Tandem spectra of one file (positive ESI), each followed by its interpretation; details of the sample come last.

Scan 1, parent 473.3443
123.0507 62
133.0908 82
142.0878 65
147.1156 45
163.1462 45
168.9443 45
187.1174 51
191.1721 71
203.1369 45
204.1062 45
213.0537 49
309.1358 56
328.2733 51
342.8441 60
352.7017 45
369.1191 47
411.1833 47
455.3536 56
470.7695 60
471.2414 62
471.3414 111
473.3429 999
Tentative composition C24H50NaO7+. A better scan would help confirm this. Retention 6.4 min.

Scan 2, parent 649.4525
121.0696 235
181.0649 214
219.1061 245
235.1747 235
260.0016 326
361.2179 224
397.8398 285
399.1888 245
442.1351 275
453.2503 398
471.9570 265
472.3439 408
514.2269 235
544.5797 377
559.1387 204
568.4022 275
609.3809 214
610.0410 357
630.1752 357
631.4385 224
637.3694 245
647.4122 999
Tentative composition C32H66NaO11+. Another ion of the same compound would help confirm this. Retention 6.4 min.

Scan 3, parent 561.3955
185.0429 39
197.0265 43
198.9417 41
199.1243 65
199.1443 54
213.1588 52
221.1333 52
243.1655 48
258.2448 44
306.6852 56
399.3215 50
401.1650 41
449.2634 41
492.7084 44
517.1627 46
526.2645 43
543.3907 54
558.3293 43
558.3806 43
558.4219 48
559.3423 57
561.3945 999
Tentative composition C28H58NaO9+. A better scan would help confirm this. Retention 6.4 min.

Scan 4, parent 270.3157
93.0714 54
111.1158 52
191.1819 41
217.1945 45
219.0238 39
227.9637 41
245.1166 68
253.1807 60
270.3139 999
Tentative composition C18H40N+. Retention 6.5 min.

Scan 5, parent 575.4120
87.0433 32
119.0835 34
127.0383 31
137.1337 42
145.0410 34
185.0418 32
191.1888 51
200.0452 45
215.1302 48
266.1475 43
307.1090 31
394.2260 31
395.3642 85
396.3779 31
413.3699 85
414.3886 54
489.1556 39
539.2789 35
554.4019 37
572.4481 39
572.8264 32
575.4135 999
Tentative composition C29H60NaO9+. A better scan would help confirm this. Retention 6.7 min.

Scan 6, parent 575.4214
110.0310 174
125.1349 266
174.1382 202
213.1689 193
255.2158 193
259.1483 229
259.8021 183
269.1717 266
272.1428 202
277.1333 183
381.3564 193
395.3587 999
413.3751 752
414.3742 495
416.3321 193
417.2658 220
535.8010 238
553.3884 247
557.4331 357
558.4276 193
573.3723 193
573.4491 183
Losses from the precursor: C6H12O6 to 395.3587. Retention 6.7 min.

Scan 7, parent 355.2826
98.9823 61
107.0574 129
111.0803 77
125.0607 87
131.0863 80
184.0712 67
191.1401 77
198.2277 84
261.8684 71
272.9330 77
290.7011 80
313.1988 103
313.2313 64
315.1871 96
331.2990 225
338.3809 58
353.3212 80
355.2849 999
Tentative composition C21H39O4+. A better scan would help confirm this. Retention 6.7 min.

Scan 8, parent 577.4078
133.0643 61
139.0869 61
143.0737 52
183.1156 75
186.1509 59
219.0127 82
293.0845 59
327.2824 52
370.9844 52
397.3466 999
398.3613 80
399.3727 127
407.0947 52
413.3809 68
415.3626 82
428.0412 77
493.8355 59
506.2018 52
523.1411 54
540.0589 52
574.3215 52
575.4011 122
Tentative composition C34H57O7+. A better scan would help confirm this. Retention 6.8 min.
Annotated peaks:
133.0643 C9H9O+
183.1156 C14H15+
397.3466 C28H45O+
Candidates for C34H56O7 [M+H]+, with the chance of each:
CC1CCC2(CC3CC4C5CCC6CC(OC7OC(CO)C(O)C(O)C7O)CCC6(C)C5CCC4(C)C3C2C)OC1 0.10
CC(C)C(C)CCC(C)C1CCC2C3CC=C4CC(OC5OC(CO)C(O)C(O)C5O)CCC4(C)C3C(=O)CC12C 0.09
something else 0.81

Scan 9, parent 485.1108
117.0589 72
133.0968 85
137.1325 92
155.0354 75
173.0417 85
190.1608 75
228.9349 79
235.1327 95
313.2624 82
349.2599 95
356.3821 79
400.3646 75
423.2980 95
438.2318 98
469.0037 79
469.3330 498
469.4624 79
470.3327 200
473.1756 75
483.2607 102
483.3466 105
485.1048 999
By mass alone: 137.1325 C10H17+, 133.0968 C5H13N2O2+. Retention 6.8 min.

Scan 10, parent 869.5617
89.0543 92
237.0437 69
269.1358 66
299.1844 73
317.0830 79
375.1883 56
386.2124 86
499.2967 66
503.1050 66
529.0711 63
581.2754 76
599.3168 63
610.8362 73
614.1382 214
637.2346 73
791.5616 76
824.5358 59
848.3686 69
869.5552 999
Tentative composition C42H86KO15+. Another ion of the same compound would help confirm this. Retention 6.9 min.

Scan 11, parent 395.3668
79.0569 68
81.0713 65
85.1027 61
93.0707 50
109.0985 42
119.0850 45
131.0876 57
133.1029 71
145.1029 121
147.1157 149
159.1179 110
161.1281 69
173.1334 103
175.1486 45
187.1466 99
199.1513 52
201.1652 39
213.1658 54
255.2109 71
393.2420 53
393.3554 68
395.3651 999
Tentative composition C29H47+. Retention 6.9 min.

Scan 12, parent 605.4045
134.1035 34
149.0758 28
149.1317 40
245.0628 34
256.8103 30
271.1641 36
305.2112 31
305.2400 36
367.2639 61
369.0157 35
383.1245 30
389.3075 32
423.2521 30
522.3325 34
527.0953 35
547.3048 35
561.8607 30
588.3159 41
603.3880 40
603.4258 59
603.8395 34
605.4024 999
Tentative composition C35H57O8+. Retention 6.9 min.

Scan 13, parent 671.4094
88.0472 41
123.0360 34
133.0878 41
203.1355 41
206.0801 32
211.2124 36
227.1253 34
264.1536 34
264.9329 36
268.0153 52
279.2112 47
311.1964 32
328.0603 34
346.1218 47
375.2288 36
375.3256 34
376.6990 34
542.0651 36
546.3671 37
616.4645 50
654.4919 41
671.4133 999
Tentative composition C37H60NaO9+. A better scan would help confirm this. Retention 6.9 min.

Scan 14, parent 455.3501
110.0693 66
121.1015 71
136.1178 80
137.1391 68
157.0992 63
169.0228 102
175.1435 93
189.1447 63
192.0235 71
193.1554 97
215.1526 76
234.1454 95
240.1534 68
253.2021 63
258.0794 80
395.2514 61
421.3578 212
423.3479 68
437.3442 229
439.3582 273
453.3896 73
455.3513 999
Composition C30H47O3+; not identified further. A better scan would help confirm this. Retention 7.1 min.

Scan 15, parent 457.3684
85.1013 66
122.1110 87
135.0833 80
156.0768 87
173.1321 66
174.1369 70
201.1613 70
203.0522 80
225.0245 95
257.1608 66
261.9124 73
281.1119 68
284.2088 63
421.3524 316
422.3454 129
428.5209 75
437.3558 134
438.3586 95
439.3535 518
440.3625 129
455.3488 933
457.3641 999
Composition C30H49O3+; not identified further. Retention 7.1 min.

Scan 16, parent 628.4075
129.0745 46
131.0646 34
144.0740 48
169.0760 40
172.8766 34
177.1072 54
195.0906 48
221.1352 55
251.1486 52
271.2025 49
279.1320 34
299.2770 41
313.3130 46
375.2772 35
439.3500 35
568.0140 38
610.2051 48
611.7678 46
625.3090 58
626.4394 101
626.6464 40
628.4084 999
Tentative composition C30H62NO10S+. A better scan would help confirm this. Retention 7.4 min.

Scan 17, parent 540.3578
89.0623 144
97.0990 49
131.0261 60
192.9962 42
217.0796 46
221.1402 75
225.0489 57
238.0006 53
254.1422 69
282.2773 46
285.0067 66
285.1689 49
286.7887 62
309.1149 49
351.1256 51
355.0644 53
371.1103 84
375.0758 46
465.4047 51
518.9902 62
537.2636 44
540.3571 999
Tentative composition C28H52NaO8+. The selected precursor is its M+1 isotope peak. Retention 7.5 min.

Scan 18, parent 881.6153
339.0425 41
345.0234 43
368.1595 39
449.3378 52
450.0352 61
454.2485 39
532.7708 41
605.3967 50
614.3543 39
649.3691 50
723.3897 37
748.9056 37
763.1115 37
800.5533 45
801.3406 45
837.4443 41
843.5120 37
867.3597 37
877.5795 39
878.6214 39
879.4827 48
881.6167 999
Tentative composition C44H90NaO15+. Another ion of the same compound would help confirm this. Retention 7.6 min.

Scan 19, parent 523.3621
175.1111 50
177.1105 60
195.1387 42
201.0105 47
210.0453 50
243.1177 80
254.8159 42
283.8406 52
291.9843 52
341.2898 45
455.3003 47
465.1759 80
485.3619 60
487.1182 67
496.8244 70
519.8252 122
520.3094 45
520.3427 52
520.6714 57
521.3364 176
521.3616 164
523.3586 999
Tentative composition C28H52NaO7+. A better scan would help confirm this. Retention 7.6 min.

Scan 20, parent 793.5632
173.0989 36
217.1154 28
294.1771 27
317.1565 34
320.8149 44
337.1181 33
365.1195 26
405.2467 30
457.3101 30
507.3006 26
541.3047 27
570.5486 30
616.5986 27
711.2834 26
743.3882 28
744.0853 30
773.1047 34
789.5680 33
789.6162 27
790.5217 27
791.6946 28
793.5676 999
Tentative composition C40H82NaO13+. Another ion of the same compound would help confirm this. Retention 7.6 min.

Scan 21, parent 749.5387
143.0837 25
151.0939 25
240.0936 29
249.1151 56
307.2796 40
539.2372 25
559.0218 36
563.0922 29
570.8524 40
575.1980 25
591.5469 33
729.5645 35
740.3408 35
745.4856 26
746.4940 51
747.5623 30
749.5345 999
Tentative composition C38H78NaO12+. Another ion of the same compound would help confirm this. Retention 7.6 min.

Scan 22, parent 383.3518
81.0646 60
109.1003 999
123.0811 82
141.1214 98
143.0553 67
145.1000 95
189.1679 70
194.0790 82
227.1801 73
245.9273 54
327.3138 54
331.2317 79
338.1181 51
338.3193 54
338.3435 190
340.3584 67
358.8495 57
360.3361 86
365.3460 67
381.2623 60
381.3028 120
Tentative composition C24H47O3+. Retention 7.6 min.
Annotated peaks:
109.1003 C8H13+
123.0811 C8H11O+
145.1000 C11H13+
